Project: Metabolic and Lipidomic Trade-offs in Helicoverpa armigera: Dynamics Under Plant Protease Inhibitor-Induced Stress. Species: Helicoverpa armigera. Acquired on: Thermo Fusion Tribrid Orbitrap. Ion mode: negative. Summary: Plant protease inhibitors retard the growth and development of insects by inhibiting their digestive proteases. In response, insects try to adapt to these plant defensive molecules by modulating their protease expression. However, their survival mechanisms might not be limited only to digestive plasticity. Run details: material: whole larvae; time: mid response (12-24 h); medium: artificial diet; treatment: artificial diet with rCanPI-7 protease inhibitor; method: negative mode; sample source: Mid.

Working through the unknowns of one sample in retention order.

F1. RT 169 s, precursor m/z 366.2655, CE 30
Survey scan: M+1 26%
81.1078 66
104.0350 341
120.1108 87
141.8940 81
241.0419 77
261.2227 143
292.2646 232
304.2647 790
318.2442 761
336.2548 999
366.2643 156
A weak lead: FA 18:2 amide of serine, C21H37NO4, [M-H]-.
Annotated peaks: 104.0350 C3H6NO3- | 261.2227 C18H29O- | 292.2646 C19H34NO- | 304.2647 C20H34NO- | 318.2442 C20H32NO2- | 336.2548 C20H34NO3- | 366.2643 C21H36NO4- (precursor)

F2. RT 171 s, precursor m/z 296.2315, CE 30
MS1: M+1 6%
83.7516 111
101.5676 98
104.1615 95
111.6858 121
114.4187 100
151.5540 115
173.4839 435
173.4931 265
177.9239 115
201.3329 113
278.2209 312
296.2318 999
Best ion formula, uncertain: C18H31O3-. What was isolated is the M+1 isotope of that ion.

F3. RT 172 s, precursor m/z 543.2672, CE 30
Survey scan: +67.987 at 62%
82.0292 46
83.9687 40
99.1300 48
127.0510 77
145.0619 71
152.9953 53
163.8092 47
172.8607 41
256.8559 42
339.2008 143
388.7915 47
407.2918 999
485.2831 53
Unknown.
